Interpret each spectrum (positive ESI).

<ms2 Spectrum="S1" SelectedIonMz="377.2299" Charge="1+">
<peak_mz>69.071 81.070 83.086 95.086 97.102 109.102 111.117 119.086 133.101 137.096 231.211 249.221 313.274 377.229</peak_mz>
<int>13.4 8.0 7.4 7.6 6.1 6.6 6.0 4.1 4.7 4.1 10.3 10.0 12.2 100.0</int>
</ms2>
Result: C20H34NaO5+; most likely C20H34O5 as [M+Na]+. No structure assigned. This ion alone may not settle the call. It comes off at 10.7 min.
Fragment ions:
69.071 C5H9+
81.070 C6H9+
83.086 C6H11+
95.086 C7H11+
97.102 C7H13+
109.102 C8H13+
111.117 C8H15+
119.086 C9H11+
133.101 C10H13+
137.096 C9H13O+
231.211 C17H27+
249.221 C17H29O+
377.229 C20H34NaO5+ (precursor)

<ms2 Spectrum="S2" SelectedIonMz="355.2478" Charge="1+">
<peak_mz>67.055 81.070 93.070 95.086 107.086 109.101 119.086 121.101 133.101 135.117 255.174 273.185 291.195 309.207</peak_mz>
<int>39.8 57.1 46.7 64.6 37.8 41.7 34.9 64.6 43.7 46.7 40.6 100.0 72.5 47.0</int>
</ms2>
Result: C20H35O5+; most likely C20H34O5 as [M+H]+. No structure assigned. It comes off at 10.7 min.
Fragment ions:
67.055 C5H7+
81.070 C6H9+
93.070 C7H9+
95.086 C7H11+
107.086 C8H11+
109.101 C8H13+
119.086 C9H11+
121.101 C9H13+
133.101 C10H13+
135.117 C10H15+
291.195 C18H27O3+
309.207 C18H29O4+

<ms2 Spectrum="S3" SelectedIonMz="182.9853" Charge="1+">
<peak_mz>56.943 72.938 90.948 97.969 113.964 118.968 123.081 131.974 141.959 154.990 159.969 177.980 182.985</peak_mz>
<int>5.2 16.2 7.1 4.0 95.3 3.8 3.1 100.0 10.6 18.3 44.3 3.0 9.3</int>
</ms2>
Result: Reads as inorganic or metal-containing ion. It comes off at 10.7 min.

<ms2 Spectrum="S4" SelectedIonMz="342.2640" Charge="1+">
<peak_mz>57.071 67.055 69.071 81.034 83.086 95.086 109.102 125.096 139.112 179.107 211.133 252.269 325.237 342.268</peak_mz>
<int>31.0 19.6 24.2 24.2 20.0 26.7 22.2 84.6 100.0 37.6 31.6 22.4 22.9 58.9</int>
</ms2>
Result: Precursor loses NH3 to 325.237. Low-mass fragments fit 139.112 C9H15O+, 125.096 C8H13O+, 109.102 C8H13+, 95.086 C7H11+, 83.086 C6H11+, 81.034 C5H5O+, 69.071 C5H9+. Formula: undetermined. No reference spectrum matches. It comes off at 10.7 min.

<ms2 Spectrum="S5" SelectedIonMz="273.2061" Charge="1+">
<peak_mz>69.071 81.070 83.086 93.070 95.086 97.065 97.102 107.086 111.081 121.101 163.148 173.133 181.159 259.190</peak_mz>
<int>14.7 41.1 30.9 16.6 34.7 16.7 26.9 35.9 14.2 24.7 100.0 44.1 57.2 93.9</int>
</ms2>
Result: C15H29O4+; most likely C15H28O4 as [M+H]+. No structure assigned. It comes off at 10.7 min.
Fragment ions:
69.071 C5H9+
81.070 C6H9+
83.086 C6H11+
93.070 C7H9+
95.086 C7H11+
97.065 C6H9O+
97.102 C7H13+
107.086 C8H11+
111.081 C7H11O+
121.101 C9H13+
163.148 C12H19+
173.133 C13H17+
181.159 C12H21O+
259.190 C14H27O4+
Structure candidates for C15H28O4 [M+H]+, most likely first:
Dimethyl brassylate, COC(=O)CCCCCCCCCCCC(=O)OC: 15%
something else: 85%

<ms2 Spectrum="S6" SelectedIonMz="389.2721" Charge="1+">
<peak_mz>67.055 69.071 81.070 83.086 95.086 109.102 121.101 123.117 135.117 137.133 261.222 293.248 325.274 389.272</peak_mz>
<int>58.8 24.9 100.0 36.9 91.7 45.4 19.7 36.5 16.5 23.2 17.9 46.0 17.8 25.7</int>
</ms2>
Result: Formula candidates: C21H41O4S+ (score 0.52, explains 92%). Top candidate: [M+H]+ of C21H40O4S. Under C21H41O4S+: main product ions: 293.248 C19H33O2+, 261.222 C18H29O+, 137.133 C10H17+, 135.117 C10H15+, 123.117 C9H15+, 121.101 C9H13+, 109.102 C8H13+, 95.086 C7H11+, 83.086 C6H11+, 81.070 C6H9+, 69.071 C5H9+, 67.055 C5H7+. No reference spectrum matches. It comes off at 10.8 min.

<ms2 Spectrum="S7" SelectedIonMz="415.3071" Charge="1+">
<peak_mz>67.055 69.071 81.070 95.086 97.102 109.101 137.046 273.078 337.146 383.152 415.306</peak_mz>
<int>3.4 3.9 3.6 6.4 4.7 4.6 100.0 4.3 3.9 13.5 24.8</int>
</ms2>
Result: Low-mass fragments fit 137.046 C5H5N4O+, 95.086 C7H11+. Formula candidates: C24H39N4O2+ (score 0.29, explains 67%). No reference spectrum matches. It comes off at 10.8 min.

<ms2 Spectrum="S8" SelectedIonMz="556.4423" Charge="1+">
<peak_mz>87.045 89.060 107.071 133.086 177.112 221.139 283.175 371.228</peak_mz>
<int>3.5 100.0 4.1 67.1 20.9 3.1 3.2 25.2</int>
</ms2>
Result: Likely Octaethylene glycol monododecyl ether, CCCCCCCCCCCCOCCOCCOCCOCCOCCOCCOCCOCCO or a close isomer (C28H58O9, [M+NH4]+). It comes off at 10.8 min.
Fragment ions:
89.060 C4H9O2+
107.071 C4H11O3+
133.086 C6H13O3+
177.112 C8H17O4+
371.228 C16H35O9+
Structure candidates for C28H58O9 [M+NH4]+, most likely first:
Octaethylene glycol monododecyl ether, CCCCCCCCCCCCOCCOCCOCCOCCOCCOCCOCCOCCO: 74%
something else: 26%

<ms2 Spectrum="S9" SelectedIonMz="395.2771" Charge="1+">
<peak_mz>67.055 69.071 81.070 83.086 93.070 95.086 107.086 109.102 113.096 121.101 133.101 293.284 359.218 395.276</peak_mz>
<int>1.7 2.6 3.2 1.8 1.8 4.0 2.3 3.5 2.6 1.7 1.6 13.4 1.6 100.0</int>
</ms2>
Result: Low-mass fragments fit 121.101 C9H13+, 113.096 C7H13O+, 109.102 C8H13+, 107.086 C8H11+, 95.086 C7H11+, 93.070 C7H9+, 83.086 C6H11+, 81.070 C6H9+, 67.055 C5H7+. Formula: undetermined. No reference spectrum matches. It comes off at 10.9 min.

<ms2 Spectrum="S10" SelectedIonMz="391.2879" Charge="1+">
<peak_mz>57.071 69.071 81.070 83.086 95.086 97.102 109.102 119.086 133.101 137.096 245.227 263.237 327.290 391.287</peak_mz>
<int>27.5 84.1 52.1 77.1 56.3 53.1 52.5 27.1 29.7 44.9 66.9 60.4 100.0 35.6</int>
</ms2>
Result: Low-mass fragments fit 137.096 C9H13O+, 133.101 C10H13+, 119.086 C9H11+, 109.102 C8H13+, 97.102 C7H13+, 95.086 C7H11+, 83.086 C6H11+, 81.070 C6H9+, 69.071 C5H9+. Formula candidates: C21H43O4S+ (score 0.47, explains 92%). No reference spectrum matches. It comes off at 10.9 min.

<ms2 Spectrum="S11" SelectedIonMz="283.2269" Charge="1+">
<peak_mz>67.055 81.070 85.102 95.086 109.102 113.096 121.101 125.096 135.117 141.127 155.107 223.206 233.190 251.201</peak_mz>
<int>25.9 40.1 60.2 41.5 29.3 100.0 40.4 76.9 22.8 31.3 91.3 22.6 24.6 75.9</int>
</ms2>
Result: Tentatively the lipid FA 16:2;O methyl ester (C17H30O3, [M+H]+). It comes off at 10.9 min.
Fragment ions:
67.055 C5H7+
81.070 C6H9+
85.102 C6H13+
95.086 C7H11+
109.102 C8H13+
113.096 C7H13O+
121.101 C9H13+
125.096 C8H13O+
135.117 C10H15+
141.127 C9H17O+
155.107 C9H15O2+
223.206 C15H27O+
233.190 C16H25O+
251.201 C16H27O2+

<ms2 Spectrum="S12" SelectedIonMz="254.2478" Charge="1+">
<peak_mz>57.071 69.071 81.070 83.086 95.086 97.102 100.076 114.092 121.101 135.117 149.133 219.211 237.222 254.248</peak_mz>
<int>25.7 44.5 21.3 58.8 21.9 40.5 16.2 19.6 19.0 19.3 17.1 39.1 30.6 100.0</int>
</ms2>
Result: C16H32NO+; most likely C16H31NO as [M+H]+. No structure assigned. Class: Fatty Acyls. It comes off at 11.0 min.
Fragment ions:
57.071 C4H9+
69.071 C5H9+
81.070 C6H9+
83.086 C6H11+
95.086 C7H11+
97.102 C7H13+
100.076 C5H10NO+
114.092 C6H12NO+
121.101 C9H13+
135.117 C10H15+
219.211 C16H27+
237.222 C16H29O+
254.248 C16H32NO+ (precursor)

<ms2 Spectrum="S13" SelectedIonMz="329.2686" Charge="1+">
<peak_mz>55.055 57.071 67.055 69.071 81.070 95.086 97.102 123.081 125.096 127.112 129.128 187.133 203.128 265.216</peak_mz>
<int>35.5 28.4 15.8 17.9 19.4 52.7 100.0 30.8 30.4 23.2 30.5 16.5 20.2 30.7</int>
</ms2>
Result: C19H37O4+; most likely C19H36O4 as [M+H]+. No structure assigned. It comes off at 11.1 min.
Fragment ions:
55.055 C4H7+
57.071 C4H9+
67.055 C5H7+
69.071 C5H9+
81.070 C6H9+
95.086 C7H11+
97.102 C7H13+
123.081 C8H11O+
125.096 C8H13O+
127.112 C8H15O+
129.128 C8H17O+
187.133 C10H19O3+
203.128 C10H19O4+
265.216 C17H29O2+

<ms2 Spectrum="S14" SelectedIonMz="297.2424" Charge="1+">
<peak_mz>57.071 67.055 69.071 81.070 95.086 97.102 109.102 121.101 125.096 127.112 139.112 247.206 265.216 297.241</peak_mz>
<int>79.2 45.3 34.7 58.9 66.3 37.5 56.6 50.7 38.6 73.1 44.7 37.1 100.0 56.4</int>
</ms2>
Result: Precursor loses CH4O to 265.216. Low-mass fragments fit 139.112 C9H15O+, 127.112 C8H15O+, 125.096 C8H13O+, 121.101 C9H13+, 109.102 C8H13+, 97.102 C7H13+, 95.086 C7H11+, 81.070 C6H9+, 69.071 C5H9+, 67.055 C5H7+. Formula: undetermined. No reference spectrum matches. It comes off at 11.1 min.

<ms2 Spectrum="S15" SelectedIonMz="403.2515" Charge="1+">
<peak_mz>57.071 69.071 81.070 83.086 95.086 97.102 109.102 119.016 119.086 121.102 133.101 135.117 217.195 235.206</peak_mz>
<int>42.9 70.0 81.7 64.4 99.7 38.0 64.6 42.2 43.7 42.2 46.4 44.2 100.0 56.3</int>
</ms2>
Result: Low-mass fragments fit 135.117 C10H15+, 133.101 C10H13+, 121.102 C9H13+, 119.086 C9H11+, 109.102 C8H13+, 97.102 C7H13+, 95.086 C7H11+, 83.086 C6H11+, 81.070 C6H9+, 69.071 C5H9+. Formula candidates: C21H39O5S+ (score 0.37, explains 92%). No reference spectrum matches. It comes off at 11.1 min.

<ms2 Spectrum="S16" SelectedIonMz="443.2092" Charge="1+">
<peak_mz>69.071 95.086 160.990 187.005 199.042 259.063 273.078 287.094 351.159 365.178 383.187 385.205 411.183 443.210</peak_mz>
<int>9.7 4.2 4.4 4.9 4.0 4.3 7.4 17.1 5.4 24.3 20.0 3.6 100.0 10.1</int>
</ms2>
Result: Precursor loses CH4O to 411.183. Low-mass fragments fit 69.071 C5H9+. Formula: undetermined. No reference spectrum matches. It comes off at 11.4 min.

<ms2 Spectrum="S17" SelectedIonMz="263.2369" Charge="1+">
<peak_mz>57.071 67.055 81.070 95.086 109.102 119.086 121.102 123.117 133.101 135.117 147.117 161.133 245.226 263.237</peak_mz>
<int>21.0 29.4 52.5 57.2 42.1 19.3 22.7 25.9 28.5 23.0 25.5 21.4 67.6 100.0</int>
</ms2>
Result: The ion is C18H31O+. Class: Fatty Acyls. It comes off at 11.4 min.
Fragment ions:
57.071 C4H9+
67.055 C5H7+
81.070 C6H9+
95.086 C7H11+
109.102 C8H13+
119.086 C9H11+
121.102 C9H13+
123.117 C9H15+
133.101 C10H13+
135.117 C10H15+
147.117 C11H15+
161.133 C12H17+
245.226 C18H29+
263.237 C18H31O+ (precursor)

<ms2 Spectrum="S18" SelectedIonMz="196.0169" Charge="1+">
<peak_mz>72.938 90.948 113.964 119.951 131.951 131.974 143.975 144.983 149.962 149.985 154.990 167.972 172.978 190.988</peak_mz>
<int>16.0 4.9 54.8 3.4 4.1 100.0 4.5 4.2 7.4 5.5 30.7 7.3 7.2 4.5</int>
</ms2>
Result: Reads as inorganic or metal-containing ion. It comes off at 11.4 min.

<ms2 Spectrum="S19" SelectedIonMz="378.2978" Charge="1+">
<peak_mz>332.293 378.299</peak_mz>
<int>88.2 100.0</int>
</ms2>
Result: C21H41NNaO3+; most likely C21H41NO3 as [M+Na]+. No structure assigned. This ion alone may not settle the call. It comes off at 11.4 min.
Fragment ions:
332.293 C20H39NNaO+
378.299 C21H41NNaO3+ (precursor)

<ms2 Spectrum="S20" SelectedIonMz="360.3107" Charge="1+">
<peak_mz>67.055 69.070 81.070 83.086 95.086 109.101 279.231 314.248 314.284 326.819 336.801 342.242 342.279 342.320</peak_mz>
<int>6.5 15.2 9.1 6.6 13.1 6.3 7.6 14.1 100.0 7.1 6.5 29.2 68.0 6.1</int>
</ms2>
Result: The ion is C20H42NO4+. This ion alone may not settle the call. It comes off at 11.4 min.

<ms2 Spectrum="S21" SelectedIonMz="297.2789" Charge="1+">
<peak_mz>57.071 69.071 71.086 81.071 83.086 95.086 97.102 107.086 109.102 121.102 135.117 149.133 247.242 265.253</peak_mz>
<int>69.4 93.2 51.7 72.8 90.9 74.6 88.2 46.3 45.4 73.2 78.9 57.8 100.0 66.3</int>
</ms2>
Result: Tentatively the lipid FA 18:1 methyl ester (C19H36O2, [M+H]+). It comes off at 11.5 min.
Fragment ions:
57.071 C4H9+
69.071 C5H9+
71.086 C5H11+
81.071 C6H9+
83.086 C6H11+
95.086 C7H11+
97.102 C7H13+
107.086 C8H11+
109.102 C8H13+
121.102 C9H13+
135.117 C10H15+
149.133 C11H17+
247.242 C18H31+
265.253 C18H33O+

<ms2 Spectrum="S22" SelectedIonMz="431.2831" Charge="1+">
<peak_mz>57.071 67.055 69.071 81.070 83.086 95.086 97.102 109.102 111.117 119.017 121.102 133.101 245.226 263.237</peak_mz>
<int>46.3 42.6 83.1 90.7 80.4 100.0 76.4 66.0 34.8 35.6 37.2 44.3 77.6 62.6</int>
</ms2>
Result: Low-mass fragments fit 133.101 C10H13+, 121.102 C9H13+, 111.117 C8H15+, 109.102 C8H13+, 97.102 C7H13+, 95.086 C7H11+, 83.086 C6H11+, 81.070 C6H9+, 69.071 C5H9+, 67.055 C5H7+. Formula candidates: C23H43O5S+ (score 0.32, explains 95%). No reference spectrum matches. It comes off at 11.6 min.

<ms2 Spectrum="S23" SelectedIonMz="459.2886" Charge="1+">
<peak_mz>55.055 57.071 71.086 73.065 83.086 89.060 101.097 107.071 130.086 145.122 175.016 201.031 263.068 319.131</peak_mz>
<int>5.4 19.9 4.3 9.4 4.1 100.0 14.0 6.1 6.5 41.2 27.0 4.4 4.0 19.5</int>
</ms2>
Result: Low-mass fragments fit 145.122 C8H17O2+, 130.086 C6H12NO2+, 107.071 C4H11O3+, 101.097 C6H13O+, 89.060 C4H9O2+, 73.065 C4H9O+. Often a marker: 89.060 (polyethylene glycol unit); isomers are possible. Formula candidates: C24H44O6P+ (score 0.18, explains 83%). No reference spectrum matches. It comes off at 11.6 min.

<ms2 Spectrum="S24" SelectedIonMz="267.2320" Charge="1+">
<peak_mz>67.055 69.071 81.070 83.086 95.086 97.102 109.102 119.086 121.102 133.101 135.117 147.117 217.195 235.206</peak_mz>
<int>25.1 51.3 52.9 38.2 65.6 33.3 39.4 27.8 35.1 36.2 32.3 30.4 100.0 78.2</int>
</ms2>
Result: Tentatively the lipid FA 16:1;O methyl ester (C17H32O3, [M+H-H2O]+). It comes off at 11.7 min.
Fragment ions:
67.055 C5H7+
69.071 C5H9+
81.070 C6H9+
83.086 C6H11+
95.086 C7H11+
97.102 C7H13+
109.102 C8H13+
119.086 C9H11+
121.102 C9H13+
133.101 C10H13+
135.117 C10H15+
217.195 C16H25+
235.206 C16H27O+

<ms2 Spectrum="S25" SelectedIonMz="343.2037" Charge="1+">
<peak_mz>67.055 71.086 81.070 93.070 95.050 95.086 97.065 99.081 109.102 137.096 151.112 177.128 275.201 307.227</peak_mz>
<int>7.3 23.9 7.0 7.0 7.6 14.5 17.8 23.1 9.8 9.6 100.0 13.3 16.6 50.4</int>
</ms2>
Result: Precursor loses HCl to 307.227. Low-mass fragments fit 151.112 C10H15O+, 137.096 C9H13O+, 109.102 C8H13+, 99.081 C6H11O+, 97.065 C6H9O+, 95.086 C7H11+, 95.050 C6H7O+, 93.070 C7H9+, 81.070 C6H9+, 71.086 C5H11+, 67.055 C5H7+. Formula: undetermined. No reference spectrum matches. It comes off at 11.8 min.

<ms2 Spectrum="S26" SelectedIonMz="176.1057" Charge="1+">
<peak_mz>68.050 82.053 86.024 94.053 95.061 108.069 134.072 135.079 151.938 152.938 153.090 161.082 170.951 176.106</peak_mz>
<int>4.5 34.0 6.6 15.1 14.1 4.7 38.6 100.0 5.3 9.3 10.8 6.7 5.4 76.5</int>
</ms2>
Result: Low-mass fragments fit 134.072 C7H8N3+. Formula: undetermined. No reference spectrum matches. It comes off at 11.9 min.

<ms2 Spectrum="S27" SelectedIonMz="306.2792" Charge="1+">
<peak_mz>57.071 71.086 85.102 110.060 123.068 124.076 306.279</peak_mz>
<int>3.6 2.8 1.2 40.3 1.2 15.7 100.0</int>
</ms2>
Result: [M+H]+ of C20H35NO; a weak lead is 4-(tetradecylamino)phenol, CCCCCCCCCCCCCCNc1ccc(O)cc1 or something close to it. Class: Organonitrogen compounds. It comes off at 11.9 min.
Fragment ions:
57.071 C4H9+
71.086 C5H11+
110.060 C6H8NO+
124.076 C7H10NO+
306.279 C20H36NO+ (precursor)
Structure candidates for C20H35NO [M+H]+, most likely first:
4-(tetradecylamino)phenol, CCCCCCCCCCCCCCNc1ccc(O)cc1: 62%
CCCCCCCCCCCCCNc1ccc(OC)cc1: 9%
4-(12-methyltridecylamino)phenol, CC(C)CCCCCCCCCCCNc1ccc(O)cc1: 8%
something else: 21%

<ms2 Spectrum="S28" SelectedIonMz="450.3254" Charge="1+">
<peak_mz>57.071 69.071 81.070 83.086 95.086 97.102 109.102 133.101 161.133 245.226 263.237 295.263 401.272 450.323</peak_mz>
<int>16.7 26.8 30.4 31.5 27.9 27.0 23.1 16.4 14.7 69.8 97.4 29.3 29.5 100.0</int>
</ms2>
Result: Low-mass fragments fit 161.133 C12H17+, 133.101 C10H13+, 109.102 C8H13+, 97.102 C7H13+, 95.086 C7H11+, 83.086 C6H11+, 81.070 C6H9+, 69.071 C5H9+. Formula: undetermined. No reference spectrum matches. It comes off at 12.0 min.

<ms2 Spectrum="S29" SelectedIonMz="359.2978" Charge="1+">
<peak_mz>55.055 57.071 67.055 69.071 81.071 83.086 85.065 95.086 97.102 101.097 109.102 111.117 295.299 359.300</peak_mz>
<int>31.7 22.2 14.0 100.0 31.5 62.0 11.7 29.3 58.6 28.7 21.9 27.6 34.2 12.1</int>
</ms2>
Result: Low-mass fragments fit 111.117 C8H15+, 109.102 C8H13+, 101.097 C6H13O+, 97.102 C7H13+, 95.086 C7H11+, 85.065 C5H9O+, 83.086 C6H11+, 81.071 C6H9+, 69.071 C5H9+, 67.055 C5H7+. Formula: undetermined. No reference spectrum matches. It comes off at 12.0 min.

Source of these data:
Source given for the study: dissolved organic matter
Mass spectrometer: Q Exactive Plus
Preparation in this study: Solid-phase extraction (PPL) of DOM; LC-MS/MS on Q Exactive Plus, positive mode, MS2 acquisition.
Material: dissolved organic matter, PPL extract
Data set: NIOZ data for DOM interlaboratory study
